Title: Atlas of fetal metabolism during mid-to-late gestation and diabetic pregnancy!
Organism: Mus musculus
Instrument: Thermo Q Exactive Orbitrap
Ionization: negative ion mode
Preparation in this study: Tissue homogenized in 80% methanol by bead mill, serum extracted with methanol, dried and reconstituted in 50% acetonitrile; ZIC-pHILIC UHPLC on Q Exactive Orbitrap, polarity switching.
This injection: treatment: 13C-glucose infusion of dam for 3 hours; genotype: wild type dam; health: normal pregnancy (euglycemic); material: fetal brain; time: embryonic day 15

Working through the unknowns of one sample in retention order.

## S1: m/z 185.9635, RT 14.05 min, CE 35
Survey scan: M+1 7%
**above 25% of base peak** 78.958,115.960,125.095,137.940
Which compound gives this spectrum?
Likely inorganic or metal-containing ion.

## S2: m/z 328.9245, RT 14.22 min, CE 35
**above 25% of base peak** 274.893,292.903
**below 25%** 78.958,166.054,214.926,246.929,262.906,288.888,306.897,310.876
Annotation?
Likely inorganic or metal-containing ion.

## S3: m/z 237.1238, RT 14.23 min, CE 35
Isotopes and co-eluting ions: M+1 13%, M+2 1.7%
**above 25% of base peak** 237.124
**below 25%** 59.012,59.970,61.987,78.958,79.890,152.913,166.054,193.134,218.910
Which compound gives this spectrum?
Best ion formula, uncertain: C12H17N2O3-. This scan alone may not settle the call.

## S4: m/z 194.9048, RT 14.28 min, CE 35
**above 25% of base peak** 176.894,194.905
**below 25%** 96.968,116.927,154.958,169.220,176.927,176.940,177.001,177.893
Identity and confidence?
Likely inorganic or metal-containing ion.

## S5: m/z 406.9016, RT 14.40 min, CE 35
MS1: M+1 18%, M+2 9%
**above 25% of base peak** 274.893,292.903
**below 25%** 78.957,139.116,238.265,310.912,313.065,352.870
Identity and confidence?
Likely inorganic or metal-containing ion.

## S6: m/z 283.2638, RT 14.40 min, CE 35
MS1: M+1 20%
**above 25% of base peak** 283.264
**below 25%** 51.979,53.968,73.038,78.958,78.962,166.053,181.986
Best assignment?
Best ion formula, uncertain: C18H35O2-.

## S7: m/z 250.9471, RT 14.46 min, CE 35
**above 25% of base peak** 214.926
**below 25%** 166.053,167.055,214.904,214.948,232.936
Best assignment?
Likely inorganic or metal-containing ion.

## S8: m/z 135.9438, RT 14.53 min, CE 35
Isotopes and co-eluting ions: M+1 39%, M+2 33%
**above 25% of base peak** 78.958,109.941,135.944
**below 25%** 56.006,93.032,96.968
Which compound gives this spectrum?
Likely inorganic or metal-containing ion.
